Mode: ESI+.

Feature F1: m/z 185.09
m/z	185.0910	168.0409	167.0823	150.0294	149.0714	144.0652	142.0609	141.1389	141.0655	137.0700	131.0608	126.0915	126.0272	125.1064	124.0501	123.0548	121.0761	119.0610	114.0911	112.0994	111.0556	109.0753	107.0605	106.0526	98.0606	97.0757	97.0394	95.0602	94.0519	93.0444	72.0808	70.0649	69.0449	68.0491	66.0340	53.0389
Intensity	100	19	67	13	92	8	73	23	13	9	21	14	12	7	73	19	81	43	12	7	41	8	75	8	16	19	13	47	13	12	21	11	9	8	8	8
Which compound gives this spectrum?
Small ions: 144.0652 C6H10NO3+, 142.0609 C5H8N3O2+, 141.0655 C6H9N2O2+, 124.0501 C5H6N3O+, 123.0548 C6H7N2O+, 114.0911 C6H12NO+, 111.0556 C5H7N2O+, 97.0757 C5H9N2+, 97.0394 C4H5N2O+, 95.0602 C5H7N2+, 93.0444 C5H5N2+, 72.0808 C4H10N+, 70.0649 C4H8N+, 68.0491 C4H6N+. RT = 7.9 min

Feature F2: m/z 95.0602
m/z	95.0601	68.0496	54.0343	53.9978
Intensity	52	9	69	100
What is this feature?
Small ions: 68.0496 C4H6N+, 54.0343 C3H4N+. RT = 7.9 min

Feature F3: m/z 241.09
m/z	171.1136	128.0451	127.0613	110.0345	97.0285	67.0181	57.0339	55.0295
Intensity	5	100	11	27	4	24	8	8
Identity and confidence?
Best ion formula, uncertain: C11H14NO5+. What was isolated is the M+1 isotope of that ion. RT = 7.9 min

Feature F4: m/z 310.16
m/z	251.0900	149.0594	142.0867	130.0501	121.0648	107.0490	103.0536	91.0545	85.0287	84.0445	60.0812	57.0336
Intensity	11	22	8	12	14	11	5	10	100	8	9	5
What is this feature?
Small ions: 142.0867 C7H12NO2+, 130.0501 C5H8NO3+, 121.0648 C8H9O+, 107.0490 C7H7O+, 91.0545 C7H7+, 85.0287 C4H5O2+, 84.0445 C4H6NO+, 60.0812 C3H10N+. Commonly read as 85.0287 (the acylcarnitine marker), though other structures fit. RT = 7.9 min

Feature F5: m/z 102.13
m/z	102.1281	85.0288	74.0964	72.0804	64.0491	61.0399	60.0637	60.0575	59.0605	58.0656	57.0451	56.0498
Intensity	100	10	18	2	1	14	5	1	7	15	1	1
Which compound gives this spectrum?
Small ions: 58.0656 C3H8N+. RT = 7.9 min

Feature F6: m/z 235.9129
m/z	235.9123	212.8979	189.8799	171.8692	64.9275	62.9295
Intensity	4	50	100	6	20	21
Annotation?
Likely inorganic or metal-containing ion. RT = 7.9 min

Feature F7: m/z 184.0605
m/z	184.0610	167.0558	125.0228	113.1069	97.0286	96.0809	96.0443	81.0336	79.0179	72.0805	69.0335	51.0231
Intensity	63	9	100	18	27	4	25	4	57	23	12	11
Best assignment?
Small ions: 167.0558 C6H7N4O2+, 97.0286 C5H5O2+, 96.0443 C5H6NO+, 79.0179 C5H3O+, 69.0335 C4H5O+, 51.0231 C4H3+. RT = 7.9 min

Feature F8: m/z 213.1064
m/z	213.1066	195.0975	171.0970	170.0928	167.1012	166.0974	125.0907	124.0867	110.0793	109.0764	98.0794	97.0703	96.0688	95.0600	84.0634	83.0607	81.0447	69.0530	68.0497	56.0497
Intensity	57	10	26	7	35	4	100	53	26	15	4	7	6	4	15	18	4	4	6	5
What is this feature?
Composition C9H14N3O3+; not identified further. What was isolated is the M+1 isotope of that ion. RT = 7.9 min

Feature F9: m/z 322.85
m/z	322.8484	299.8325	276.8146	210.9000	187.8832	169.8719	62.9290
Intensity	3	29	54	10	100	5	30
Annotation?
Likely inorganic or metal-containing ion. RT = 7.9 min

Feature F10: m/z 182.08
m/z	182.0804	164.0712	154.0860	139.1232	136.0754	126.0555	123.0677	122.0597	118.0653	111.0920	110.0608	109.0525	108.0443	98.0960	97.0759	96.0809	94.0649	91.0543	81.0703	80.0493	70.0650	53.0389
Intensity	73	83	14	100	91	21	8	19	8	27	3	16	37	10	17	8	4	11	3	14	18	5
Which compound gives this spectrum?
Small ions: 154.0860 C8H12NO2+, 136.0754 C8H10NO+, 122.0597 C7H8NO+, 118.0653 C8H8N+, 108.0443 C6H6NO+, 98.0960 C6H12N+, 96.0809 C6H10N+, 91.0543 C7H7+, 80.0493 C5H6N+, 70.0650 C4H8N+. Commonly read as 136.0754 (tyrosine immonium), 70.0650 (proline immonium), though other structures fit. RT = 7.9 min

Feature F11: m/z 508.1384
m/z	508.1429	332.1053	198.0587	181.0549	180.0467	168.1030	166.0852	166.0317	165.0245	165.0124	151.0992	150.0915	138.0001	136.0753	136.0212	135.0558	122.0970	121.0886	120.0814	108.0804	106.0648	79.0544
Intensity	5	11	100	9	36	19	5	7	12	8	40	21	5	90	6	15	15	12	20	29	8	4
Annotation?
Small ions: 150.0915 C9H12NO+, 136.0753 C8H10NO+, 108.0804 C7H10N+, 106.0648 C7H8N+. Commonly read as 136.0753 (tyrosine immonium), though other structures fit. RT = 7.9 min

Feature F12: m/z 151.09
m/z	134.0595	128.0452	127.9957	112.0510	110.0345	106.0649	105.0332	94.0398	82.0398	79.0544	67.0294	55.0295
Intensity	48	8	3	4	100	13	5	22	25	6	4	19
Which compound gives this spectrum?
Not annotated. RT = 7.9 min

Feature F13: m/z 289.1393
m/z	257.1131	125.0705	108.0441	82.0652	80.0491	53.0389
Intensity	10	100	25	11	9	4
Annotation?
Small ions: 125.0705 C6H9N2O+, 108.0441 C6H6NO+, 82.0652 C5H8N+, 80.0491 C5H6N+. RT = 7.9 min

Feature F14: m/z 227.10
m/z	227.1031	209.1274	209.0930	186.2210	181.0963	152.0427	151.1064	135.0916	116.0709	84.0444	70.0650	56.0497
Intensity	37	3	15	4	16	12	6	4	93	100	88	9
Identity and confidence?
Small ions: 116.0709 C5H10NO2+, 84.0444 C4H6NO+, 70.0650 C4H8N+, 56.0497 C3H6N+. Commonly read as 84.0444 (glutamate or glutamine fragment), 70.0650 (proline immonium), though other structures fit. RT = 7.9 min

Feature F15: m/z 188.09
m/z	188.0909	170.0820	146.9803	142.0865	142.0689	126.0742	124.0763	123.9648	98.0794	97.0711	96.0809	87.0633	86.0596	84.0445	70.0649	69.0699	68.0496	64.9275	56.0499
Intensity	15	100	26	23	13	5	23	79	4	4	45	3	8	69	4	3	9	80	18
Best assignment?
Small ions: 96.0809 C6H10N+, 86.0596 C4H8NO+, 84.0445 C4H6NO+, 68.0496 C4H6N+. Commonly read as 84.0445 (glutamate or glutamine fragment), though other structures fit. RT = 7.9 min

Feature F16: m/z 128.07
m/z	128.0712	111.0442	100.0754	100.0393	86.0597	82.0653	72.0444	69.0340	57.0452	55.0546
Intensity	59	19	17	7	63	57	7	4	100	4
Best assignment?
Small ions: 111.0442 C6H7O2+, 100.0754 C5H10NO+, 100.0393 C4H6NO2+, 86.0597 C4H8NO+, 82.0653 C5H8N+, 72.0444 C3H6NO+, 57.0452 C2H5N2+. RT = 8.0 min

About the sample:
Source: Homo sapiens
Acquired on: Q Exactive
Clinical group: resistant hypertension patients
Material: urine
Smoking: NonSmoker
Method: pHILIC, Q Exactive, positive mode MS/MS
Extract: chloroform/methanol/water (1:3:1)
Project: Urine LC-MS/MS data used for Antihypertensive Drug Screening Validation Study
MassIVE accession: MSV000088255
